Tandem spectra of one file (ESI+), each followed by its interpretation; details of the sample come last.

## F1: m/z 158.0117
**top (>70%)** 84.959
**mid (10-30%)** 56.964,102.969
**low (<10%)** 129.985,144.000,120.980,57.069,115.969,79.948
Reads as calcium adduct ion (CaC4H8NO3+). Estimated probability 0.67. RT = 4.4 min

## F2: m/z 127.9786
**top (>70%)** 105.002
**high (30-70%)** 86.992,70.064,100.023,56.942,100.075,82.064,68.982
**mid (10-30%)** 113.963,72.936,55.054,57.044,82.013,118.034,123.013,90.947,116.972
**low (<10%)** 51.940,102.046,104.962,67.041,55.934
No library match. No confident formula. RT = 4.4 min

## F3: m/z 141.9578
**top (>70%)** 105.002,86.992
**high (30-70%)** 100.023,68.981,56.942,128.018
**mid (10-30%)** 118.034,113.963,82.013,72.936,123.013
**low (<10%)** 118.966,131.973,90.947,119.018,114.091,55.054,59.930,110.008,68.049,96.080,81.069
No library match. No confident formula. Losses from the precursor: CO to 113.963. RT = 4.4 min

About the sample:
MS platform: Orbitrap Fusion Lumos
Run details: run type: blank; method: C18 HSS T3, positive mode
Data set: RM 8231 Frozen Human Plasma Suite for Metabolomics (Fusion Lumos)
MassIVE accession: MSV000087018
